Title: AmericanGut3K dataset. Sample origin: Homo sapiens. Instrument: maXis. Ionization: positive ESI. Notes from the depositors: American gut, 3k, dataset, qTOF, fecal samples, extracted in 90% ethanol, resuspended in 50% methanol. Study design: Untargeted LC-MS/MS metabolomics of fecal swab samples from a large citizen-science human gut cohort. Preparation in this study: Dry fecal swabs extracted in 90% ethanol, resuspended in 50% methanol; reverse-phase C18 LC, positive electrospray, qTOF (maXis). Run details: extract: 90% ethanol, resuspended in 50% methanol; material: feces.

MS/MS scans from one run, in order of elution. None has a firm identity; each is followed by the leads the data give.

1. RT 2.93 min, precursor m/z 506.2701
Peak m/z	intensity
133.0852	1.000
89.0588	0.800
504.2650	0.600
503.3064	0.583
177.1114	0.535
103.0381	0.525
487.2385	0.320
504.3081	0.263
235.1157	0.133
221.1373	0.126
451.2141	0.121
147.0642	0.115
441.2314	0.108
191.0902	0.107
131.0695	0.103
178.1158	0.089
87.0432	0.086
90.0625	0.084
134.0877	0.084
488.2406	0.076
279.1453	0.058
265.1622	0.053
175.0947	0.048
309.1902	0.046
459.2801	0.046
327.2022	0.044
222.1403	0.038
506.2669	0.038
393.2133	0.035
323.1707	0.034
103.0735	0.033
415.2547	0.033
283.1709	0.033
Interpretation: Fragments with one fitting formula: 103.0381 C4H7O3+, 89.0588 C4H9O2+, 87.0432 C4H7O2+. Often a marker: 89.0588 (polyethylene glycol unit); isomers are possible. No formula scored well. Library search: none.

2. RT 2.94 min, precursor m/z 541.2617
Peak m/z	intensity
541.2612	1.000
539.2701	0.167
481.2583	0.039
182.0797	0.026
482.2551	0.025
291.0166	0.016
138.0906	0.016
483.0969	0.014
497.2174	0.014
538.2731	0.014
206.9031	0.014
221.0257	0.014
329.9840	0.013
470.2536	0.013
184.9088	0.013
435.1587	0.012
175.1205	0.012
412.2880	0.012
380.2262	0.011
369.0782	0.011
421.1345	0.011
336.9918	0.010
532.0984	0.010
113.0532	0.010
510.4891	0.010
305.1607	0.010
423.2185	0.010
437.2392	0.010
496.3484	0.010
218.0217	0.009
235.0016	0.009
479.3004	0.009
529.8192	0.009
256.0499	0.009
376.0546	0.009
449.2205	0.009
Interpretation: Ion formula probably C22H46KO12+. A better scan would help confirm this.

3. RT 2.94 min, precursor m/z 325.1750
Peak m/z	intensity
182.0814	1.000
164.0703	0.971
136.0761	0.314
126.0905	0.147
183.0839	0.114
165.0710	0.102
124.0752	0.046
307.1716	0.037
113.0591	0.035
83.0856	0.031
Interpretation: Ion formula probably C16H25N2O5+. This ion alone may not settle the call.
Peak formulas, by exact mass: m/z 182.0814 C9H12NO3+; m/z 164.0703 C9H10NO2+; m/z 136.0761 C8H10NO+; m/z 126.0905 C7H12NO+; m/z 124.0752 C7H10NO+

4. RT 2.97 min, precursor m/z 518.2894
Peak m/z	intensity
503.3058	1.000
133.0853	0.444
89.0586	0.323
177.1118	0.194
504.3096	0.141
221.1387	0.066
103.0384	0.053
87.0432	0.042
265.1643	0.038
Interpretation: Fragments with one fitting formula: 103.0384 C4H7O3+, 89.0586 C4H9O2+. Often a marker: 89.0586 (polyethylene glycol unit); isomers are possible. No formula scored well. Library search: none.

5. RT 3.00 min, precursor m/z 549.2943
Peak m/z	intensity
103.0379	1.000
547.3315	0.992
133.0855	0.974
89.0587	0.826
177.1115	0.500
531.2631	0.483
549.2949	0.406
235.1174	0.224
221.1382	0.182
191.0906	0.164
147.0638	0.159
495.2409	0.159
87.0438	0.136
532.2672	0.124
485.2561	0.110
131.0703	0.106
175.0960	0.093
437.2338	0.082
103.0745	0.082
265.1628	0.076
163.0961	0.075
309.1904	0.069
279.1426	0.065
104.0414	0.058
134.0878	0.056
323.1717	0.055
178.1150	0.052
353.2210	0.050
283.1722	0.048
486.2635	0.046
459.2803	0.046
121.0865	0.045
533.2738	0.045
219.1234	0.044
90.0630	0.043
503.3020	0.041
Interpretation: Fragments with one fitting formula: 131.0703 C6H11O3+, 103.0379 C4H7O3+, 89.0587 C4H9O2+, 87.0438 C4H7O2+. Often a marker: 89.0587 (polyethylene glycol unit); isomers are possible. No formula scored well. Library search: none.

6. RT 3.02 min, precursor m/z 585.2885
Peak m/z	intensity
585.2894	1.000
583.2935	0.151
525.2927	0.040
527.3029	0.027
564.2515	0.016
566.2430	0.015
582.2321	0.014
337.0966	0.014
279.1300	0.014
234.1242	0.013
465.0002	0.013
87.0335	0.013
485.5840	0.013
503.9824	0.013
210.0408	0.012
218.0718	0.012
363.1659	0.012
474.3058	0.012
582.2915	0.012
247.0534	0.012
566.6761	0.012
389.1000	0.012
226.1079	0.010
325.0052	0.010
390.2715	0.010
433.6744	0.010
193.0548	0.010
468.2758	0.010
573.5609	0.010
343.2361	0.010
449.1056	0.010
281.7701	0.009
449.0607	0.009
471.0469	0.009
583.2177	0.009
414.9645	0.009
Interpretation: Ion formula probably C24H50KO13+. A better scan would help confirm this.

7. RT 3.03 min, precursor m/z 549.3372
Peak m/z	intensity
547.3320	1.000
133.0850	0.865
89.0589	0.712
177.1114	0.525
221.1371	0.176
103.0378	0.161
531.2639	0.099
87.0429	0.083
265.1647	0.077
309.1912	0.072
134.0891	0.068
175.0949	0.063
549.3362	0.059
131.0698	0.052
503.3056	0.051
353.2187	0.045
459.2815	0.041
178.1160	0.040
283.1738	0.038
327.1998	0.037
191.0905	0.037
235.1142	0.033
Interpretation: Fragments with one fitting formula: 103.0378 C4H7O3+, 89.0589 C4H9O2+, 87.0429 C4H7O2+. Often a marker: 89.0589 (polyethylene glycol unit); isomers are possible. No formula scored well. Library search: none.

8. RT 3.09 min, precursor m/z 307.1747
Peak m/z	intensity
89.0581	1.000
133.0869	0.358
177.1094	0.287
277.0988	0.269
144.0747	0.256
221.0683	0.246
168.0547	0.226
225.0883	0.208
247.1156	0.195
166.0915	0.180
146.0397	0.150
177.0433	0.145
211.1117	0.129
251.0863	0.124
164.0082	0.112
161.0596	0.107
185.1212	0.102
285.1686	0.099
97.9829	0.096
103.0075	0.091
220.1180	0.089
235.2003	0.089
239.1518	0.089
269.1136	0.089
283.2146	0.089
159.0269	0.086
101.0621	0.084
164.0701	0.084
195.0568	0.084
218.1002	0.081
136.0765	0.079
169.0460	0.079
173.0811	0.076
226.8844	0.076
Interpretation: Ion formula probably C14H27O7+. Some main peaks are unassigned, so the spectrum may be mixed.

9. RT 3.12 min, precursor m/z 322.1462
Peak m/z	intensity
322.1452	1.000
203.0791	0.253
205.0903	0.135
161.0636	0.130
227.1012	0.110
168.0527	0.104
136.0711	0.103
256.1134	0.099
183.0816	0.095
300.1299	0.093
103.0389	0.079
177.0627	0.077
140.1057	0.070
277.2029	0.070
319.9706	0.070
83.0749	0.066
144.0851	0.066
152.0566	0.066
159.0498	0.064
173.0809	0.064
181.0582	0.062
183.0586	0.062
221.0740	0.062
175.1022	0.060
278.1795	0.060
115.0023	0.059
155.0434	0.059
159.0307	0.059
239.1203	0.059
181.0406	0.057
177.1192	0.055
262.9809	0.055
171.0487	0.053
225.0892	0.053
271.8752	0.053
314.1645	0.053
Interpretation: Fragments with one fitting formula: 115.0023 C4H3O4+, 103.0389 C4H7O3+. No formula scored well. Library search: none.

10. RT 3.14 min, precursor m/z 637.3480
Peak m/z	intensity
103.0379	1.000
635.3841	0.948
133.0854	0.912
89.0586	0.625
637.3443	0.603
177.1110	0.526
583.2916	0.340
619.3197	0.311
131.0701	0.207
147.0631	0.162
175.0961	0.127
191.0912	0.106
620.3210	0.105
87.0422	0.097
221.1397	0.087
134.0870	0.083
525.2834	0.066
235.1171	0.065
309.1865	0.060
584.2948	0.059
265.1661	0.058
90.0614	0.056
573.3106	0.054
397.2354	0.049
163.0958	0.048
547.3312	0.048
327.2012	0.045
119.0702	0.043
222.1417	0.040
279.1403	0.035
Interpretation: Fragments with one fitting formula: 103.0379 C4H7O3+, 89.0586 C4H9O2+. Often a marker: 89.0586 (polyethylene glycol unit); isomers are possible. No formula scored well. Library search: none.

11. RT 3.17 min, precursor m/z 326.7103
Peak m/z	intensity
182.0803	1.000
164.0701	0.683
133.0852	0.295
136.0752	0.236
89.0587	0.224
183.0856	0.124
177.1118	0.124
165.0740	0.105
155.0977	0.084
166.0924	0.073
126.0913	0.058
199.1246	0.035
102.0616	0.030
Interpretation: Fragments with one fitting formula: 126.0913 C7H12NO+, 89.0587 C4H9O2+. Often a marker: 89.0587 (polyethylene glycol unit); isomers are possible. No formula scored well. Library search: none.

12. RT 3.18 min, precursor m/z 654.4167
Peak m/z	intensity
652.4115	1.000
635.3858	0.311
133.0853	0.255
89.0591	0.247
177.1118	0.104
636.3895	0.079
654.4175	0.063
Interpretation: [M+NH4]+ of C28H58O15; best candidate, uncertain: HO-PEG14-OH, OCCOCCOCCOCCOCCOCCOCCOCCOCCOCCOCCOCCOCCOCCO. What was isolated is the M+2 isotope of that ion.

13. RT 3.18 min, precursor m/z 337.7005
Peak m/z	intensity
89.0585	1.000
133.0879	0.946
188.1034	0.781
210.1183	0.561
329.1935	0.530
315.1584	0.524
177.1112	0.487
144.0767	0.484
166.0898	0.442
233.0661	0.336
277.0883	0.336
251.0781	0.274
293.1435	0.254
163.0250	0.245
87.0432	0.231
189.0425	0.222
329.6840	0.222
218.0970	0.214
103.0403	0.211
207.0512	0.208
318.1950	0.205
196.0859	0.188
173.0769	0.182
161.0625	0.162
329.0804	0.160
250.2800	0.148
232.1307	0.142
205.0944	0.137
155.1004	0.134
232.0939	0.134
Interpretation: Fragments with one fitting formula: 89.0585 C4H9O2+, 87.0432 C4H7O2+. Often a marker: 89.0585 (polyethylene glycol unit); isomers are possible. No formula scored well. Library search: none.

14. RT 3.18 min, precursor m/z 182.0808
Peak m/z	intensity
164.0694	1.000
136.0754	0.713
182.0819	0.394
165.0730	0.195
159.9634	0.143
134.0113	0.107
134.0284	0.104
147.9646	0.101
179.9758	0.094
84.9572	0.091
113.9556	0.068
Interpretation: C9H12NO3+; most likely C9H11NO3 as [M+H]+. No structure assigned. A better scan would help confirm this.
Peak formulas, by exact mass: m/z 182.0819 C9H12NO3+ precursor; m/z 164.0694 C9H10NO2+; m/z 136.0754 C8H10NO+

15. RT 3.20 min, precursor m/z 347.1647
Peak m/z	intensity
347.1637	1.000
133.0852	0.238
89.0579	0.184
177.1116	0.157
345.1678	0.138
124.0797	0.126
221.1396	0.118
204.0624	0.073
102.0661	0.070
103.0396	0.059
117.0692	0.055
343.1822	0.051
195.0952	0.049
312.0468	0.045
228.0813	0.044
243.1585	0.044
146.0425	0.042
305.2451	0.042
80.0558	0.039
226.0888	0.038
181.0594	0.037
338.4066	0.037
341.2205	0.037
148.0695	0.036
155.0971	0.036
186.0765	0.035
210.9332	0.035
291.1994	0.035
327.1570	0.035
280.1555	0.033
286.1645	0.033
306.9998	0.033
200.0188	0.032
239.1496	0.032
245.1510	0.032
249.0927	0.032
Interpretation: Losses from the precursor: HF to 327.1570. Fragments with one fitting formula: 117.0692 C9H9+, 103.0396 C4H7O3+. No formula scored well. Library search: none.

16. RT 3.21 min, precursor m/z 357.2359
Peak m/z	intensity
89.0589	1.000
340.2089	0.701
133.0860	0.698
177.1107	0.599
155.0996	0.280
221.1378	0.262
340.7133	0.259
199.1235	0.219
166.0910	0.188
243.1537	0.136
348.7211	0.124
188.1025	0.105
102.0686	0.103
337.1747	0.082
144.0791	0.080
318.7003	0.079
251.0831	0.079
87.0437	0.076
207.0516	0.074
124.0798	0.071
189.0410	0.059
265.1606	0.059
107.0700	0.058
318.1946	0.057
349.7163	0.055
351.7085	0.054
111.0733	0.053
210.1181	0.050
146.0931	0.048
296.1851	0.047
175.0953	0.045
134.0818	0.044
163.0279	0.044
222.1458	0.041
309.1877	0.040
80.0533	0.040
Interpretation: Losses from the precursor: NH3 to 340.2089. Fragments with one fitting formula: 133.0860 C6H13O3+, 107.0700 C4H11O3+, 89.0589 C4H9O2+, 87.0437 C4H7O2+. Often a marker: 133.0860 (polyethylene glycol unit), 89.0589 (polyethylene glycol unit); isomers are possible. No formula scored well. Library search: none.
